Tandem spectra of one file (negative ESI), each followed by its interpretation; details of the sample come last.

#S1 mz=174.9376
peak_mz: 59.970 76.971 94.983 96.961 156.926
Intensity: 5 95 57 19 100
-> Likely inorganic or metal-containing ion. Confidence 0.80. Retention time: 436 s.

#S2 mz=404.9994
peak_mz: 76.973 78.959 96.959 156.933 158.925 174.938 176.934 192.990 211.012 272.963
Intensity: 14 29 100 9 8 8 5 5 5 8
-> Likely inorganic or metal-containing ion. Confidence 0.80. Retention time: 436 s.

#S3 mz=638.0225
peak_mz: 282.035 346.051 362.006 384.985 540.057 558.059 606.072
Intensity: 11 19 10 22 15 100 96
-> Best ion formula, uncertain: C15H22N5O17P2S-. This scan alone may not settle the call. Retention time: 436 s.

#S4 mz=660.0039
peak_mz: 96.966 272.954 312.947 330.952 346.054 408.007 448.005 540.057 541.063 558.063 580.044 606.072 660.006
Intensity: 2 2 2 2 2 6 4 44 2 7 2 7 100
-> Best ion formula, uncertain: C15H21N5NaO17P2S-. This ion alone may not settle the call. Retention time: 436 s.

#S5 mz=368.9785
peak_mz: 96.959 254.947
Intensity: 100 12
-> Likely inorganic or metal-containing ion. Confidence 0.80. Retention time: 437 s.

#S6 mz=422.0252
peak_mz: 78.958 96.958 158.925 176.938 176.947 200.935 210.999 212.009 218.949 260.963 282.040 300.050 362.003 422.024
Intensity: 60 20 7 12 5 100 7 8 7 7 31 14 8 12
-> C10H18NO13P2-; most likely C10H19NO13P2 as [M-H]-. No structure assigned. Class: Organooxygen compounds. Confidence 0.85. Retention time: 437 s.
Annotated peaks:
78.958 O3P-
200.935 C2H3O7P2-
212.009 CH12NO7P2-
282.040 C8H13NO8P-
300.050 C8H15NO9P-
362.003 C8H14NO11P2- loss of C2H4O2
422.024 precursor

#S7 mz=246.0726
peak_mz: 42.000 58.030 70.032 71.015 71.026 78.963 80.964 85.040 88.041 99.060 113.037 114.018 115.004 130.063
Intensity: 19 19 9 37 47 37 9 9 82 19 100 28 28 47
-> Fragments with one fitting formula: 115.004 C4H3O4-, 88.041 C3H6NO2-, 85.040 C3H5N2O-, 71.026 C2H3N2O-, 71.015 C3H3O2-, 58.030 C2H4NO-. Retention time: 437 s.

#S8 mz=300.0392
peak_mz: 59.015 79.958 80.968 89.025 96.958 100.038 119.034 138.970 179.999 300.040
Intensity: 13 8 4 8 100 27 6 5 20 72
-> C8H14NO9S-; most likely C8H15NO9S as [M-H]-. No structure assigned. Much of the strong signal is not assigned to this ion. Retention time: 438 s.

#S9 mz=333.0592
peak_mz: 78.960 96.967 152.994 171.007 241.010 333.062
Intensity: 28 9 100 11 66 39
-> C9H18O11P-; most likely C9H19O11P as [M-H]-. No structure assigned. Class: Glycerophospholipids. Confidence 1.00. Retention time: 438 s.
Chance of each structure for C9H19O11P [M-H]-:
Glycerylphosphoinositol, O=P(O)(OCC(O)CO)OC1C(O)C(O)C(O)C(O)C1O 49%
O=P(O)(OCC(O)CO)OC1OC(CO)C(O)C(O)C1O 7%
O=P(O)(OC(CO)CO)OC1C(O)C(O)C(O)C(O)C1O (in silico) 3%
none of these 41%
Annotated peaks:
78.960 O3P-
171.007 C3H8O6P-
241.010 C6H10O8P- loss of C3H8O3
333.062 precursor

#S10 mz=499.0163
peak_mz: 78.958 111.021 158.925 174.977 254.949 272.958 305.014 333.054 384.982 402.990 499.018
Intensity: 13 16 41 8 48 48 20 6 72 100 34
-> Likely inorganic or metal-containing ion. Confidence 0.80. Retention time: 438 s.

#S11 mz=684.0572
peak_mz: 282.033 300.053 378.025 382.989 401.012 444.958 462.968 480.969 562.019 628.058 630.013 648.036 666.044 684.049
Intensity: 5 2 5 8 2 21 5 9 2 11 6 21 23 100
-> Mass differences fit H2O to 666.044, 2 H2O to 648.036. Retention time: 439 s.

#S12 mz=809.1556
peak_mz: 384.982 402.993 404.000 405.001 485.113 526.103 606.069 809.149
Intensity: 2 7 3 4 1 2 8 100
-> Best ion formula, uncertain: C25H39N4O22P2-. Confidence 0.69. Retention time: 440 s.
Chance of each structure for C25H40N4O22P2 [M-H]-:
CC(=O)NC1C(OC2C(O)C(CO)OC(OP(=O)(O)OP(=O)(O)OCC3OC(n4ccc(=O)[nH]c4=O)C(O)C3O)C2NC(C)=O)OC(CO)C(O)C1O 24%
CC(=O)NC1C(OC2C(CO)OC(OP(=O)(O)OP(=O)(O)OCC3OC(n4ccc(=O)[nH]c4=O)C(O)C3O)C(NC(C)=O)C2O)OC(CO)C(O)C1O 18%
none of these 58%

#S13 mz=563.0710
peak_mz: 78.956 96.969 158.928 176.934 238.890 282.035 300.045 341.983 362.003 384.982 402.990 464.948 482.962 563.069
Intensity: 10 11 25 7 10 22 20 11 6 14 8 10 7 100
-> C16H25N2O16P2-; most likely C16H26N2O16P2 as [M-H]-. No structure assigned. Retention time: 440 s.

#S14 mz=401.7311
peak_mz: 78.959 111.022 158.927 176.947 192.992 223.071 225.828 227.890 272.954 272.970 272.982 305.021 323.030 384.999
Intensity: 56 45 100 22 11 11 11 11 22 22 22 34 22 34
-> Likely inorganic or metal-containing ion. Confidence 0.80. Retention time: 441 s.

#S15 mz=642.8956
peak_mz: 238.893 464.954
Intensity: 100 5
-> Likely inorganic or metal-containing ion. Confidence 0.80. Retention time: 442 s.

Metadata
Source: Homo sapiens
Acquired on: ABI Sciex 6600 TripleTOF
Strain: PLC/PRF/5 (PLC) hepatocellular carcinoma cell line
Material: Cultured cells
Genotype: circLARP2 knockout
Sample: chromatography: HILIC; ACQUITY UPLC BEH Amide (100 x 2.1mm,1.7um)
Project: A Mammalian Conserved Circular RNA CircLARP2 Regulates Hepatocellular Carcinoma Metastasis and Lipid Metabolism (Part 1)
